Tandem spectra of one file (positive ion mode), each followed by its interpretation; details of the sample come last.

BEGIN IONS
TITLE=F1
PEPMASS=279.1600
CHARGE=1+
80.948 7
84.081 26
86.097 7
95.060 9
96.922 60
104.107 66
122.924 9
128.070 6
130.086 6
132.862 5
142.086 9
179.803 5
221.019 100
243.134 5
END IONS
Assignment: Small ions: 142.086 C7H12NO2+, 130.086 C6H12NO2+, 104.107 C5H14NO+, 95.060 C5H7N2+, 86.097 C5H12N+, 84.081 C5H10N+. RT = 0.2 min

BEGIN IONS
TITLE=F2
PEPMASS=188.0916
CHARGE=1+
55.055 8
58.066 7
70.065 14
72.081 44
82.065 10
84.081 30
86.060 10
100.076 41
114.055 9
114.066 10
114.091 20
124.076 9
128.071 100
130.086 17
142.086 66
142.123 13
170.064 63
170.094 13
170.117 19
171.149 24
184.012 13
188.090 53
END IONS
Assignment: Neutral losses: CH2O2 to 142.086, C2H4O2 to 128.071, C2H2O3 to 114.091. Small ions: 142.086 C7H12NO2+, 130.086 C6H12NO2+, 128.071 C6H10NO2+, 124.076 C7H10NO+, 114.091 C6H12NO+, 114.066 C4H8N3O+, 114.055 C5H8NO2+, 100.076 C5H10NO+, 86.060 C4H8NO+, 84.081 C5H10N+, 82.065 C5H8N+, 72.081 C4H10N+, 70.065 C4H8N+, 58.066 C3H8N+, 55.055 C4H7+. RT = 0.3 min

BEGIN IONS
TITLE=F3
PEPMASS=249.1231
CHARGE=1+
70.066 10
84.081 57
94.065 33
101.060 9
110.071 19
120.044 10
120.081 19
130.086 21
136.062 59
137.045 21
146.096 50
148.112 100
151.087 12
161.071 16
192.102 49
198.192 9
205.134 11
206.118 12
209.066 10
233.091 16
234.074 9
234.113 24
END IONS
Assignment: Best ion formula, uncertain: C13H17N2O3+. This ion alone may not settle the call. RT = 0.5 min.
Annotated peaks: 70.066 C4H8N+; 84.081 C5H10N+; 94.065 C6H8N+; 101.060 C5H9O2+; 120.044 C7H6NO+; 120.081 C8H10N+; 130.086 C6H12NO2+; 146.096 C10H12N+; 148.112 C10H14N+; 151.087 C8H11N2O+; 161.071 C9H9N2O+; 192.102 C11H14NO2+; 205.134 C12H17N2O+; 206.118 C12H16NO2+

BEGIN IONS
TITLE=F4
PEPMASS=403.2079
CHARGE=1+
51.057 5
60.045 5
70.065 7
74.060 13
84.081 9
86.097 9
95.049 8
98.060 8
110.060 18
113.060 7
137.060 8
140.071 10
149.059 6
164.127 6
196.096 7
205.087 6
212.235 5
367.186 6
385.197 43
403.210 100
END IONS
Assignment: Neutral losses: H2O to 385.197, 2 H2O to 367.186. Ranked ion formulas (unconfirmed): C18H31N2O8+ (88% of fragment height); C19H35N2O3S2+ (88% of fragment height). The first would be C18H30N2O8 as [M+H]+. Assuming C18H31N2O8+: fragments: 385.197 C18H29N2O7+, 367.186 C18H27N2O6+, 205.087 C12H13O3+, 196.096 C10H14NO3+, 149.059 C9H9O2+, 140.071 C7H10NO2+, 137.060 C8H9O2+, 113.060 C6H9O2+, 110.060 C6H8NO+, 98.060 C5H8NO+, 95.049 C6H7O+, 86.097 C5H12N+, 84.081 C5H10N+, 74.060 C3H8NO+, 70.065 C4H8N+, 60.045 C2H6NO+. RT = 2.7 min

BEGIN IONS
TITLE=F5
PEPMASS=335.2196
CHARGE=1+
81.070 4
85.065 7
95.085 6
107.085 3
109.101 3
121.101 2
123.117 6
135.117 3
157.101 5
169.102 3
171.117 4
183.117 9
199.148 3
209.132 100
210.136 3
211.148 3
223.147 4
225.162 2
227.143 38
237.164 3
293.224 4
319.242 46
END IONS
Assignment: Small ions: 157.101 C12H13+, 123.117 C9H15+, 95.085 C7H11+, 85.065 C5H9O+. RT = 3.6 min

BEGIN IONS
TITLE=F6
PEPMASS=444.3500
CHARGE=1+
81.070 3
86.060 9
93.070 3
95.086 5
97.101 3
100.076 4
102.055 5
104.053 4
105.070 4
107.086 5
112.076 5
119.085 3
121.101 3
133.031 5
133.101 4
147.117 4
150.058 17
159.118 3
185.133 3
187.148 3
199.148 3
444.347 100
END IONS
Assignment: Ranked ion formulas (unconfirmed): C25H50NO3S+ (96% of fragment height). The first would be C25H49NO3S as [M+H]+. Assuming C25H50NO3S+: assigned ions: 199.148 C15H19+, 187.148 C14H19+, 185.133 C14H17+, 150.058 C5H12NO2S+, 147.117 C11H15+, 133.101 C10H13+, 133.031 C5H9O2S+, 121.101 C9H13+, 119.085 C9H11+, 112.076 C6H10NO+, 107.086 C8H11+, 105.070 C8H9+, 104.053 C4H10NS+, 102.055 C4H8NO2+, 100.076 C5H10NO+, 97.101 C7H13+, 95.086 C7H11+, 93.070 C7H9+, 86.060 C4H8NO+, 81.070 C6H9+. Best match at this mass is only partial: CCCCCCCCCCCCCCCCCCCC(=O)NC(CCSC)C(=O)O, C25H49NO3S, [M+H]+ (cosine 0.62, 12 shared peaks). RT = 3.9 min

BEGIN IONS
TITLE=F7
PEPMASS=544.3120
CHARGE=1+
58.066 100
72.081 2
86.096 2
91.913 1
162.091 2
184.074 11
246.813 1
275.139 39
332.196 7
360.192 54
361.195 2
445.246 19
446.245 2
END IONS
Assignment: Best ion formula, uncertain: C28H42N5O6+. Likely class: Carboxylic acids and derivatives. RT = 4.2 min.
Annotated peaks: 58.066 C3H8N+; 275.139 C15H19N2O3+; 332.196 C18H26N3O3+; 360.192 C19H26N3O4+

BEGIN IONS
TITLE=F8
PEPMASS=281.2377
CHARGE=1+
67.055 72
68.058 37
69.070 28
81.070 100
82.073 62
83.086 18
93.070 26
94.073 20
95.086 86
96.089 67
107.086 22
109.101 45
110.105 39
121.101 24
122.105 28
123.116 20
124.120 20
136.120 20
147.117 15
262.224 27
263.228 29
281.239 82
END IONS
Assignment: Neutral losses: H2O to 263.228. Small ions: 81.070 C6H9+, 69.070 C5H9+, 67.055 C5H7+. RT = 5.3 min

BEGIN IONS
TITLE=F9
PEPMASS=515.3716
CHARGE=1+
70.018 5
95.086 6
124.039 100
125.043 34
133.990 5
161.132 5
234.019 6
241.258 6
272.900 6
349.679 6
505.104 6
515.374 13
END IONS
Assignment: Small ions: 161.132 C12H17+, 124.039 C6H6NO2+, 95.086 C7H11+. RT = 5.7 min

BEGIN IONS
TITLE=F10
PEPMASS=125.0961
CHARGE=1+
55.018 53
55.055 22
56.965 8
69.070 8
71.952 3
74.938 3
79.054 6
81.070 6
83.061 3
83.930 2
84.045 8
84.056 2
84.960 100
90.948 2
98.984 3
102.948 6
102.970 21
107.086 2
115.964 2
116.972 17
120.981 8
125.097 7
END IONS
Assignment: The ion is C8H13O+. RT = 6.2 min

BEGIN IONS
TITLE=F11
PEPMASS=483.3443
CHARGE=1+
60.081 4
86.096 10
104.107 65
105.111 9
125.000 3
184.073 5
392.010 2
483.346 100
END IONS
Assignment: Small ions: 104.107 C5H14NO+, 86.096 C5H12N+, 60.081 C3H10N+. RT = 6.3 min

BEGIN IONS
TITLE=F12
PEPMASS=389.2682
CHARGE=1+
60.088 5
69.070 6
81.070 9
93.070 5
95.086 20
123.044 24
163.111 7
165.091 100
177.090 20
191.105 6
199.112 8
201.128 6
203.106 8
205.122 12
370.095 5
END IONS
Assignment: Likely formula C24H36O4 ([M+H]+, ion C24H37O4+). RT = 6.4 min.
Chance of each structure for C24H36O4 [M+H]+: CC(=CCCC(C)CCCC1(C)CCc2c(C)c(O)c(C)c(C)c2O1)C(=O)O (in silico), p=0.15; other, p=0.85
Annotated peaks: 69.070 C5H9+; 81.070 C6H9+; 93.070 C7H9+; 95.086 C7H11+; 123.044 C7H7O2+; 163.111 C11H15O+; 165.091 C10H13O2+; 177.090 C11H13O2+; 199.112 C14H15O+; 201.128 C14H17O+; 205.122 C13H17O2+

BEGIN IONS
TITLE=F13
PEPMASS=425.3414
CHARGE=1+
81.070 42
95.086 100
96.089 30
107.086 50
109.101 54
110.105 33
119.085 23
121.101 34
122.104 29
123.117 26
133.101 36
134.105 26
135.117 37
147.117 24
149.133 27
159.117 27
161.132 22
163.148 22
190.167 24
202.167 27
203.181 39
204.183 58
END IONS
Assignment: Best ion formula, uncertain: C29H45O2+. RT = 7.0 min.
Annotated peaks: 81.070 C6H9+; 95.086 C7H11+; 107.086 C8H11+; 109.101 C8H13+; 119.085 C9H11+; 121.101 C9H13+; 123.117 C9H15+; 133.101 C10H13+; 135.117 C10H15+; 147.117 C11H15+; 149.133 C11H17+; 159.117 C12H15+; 161.132 C12H17+; 163.148 C12H19+

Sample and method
Source: Mus musculus
MS platform: Q Exactive
Run details: setting: normal light:dark cycle; time: day 48; treatment: vehicle (borate-buffered saline); material: feces; strain: C57BL/6N; method: C18 reverse phase, positive mode, Q Exactive; latitude and longitude as deposited: 40.10 N, 107.25 W; social defeat: SD
Project: ONR Primary - Stool
Repository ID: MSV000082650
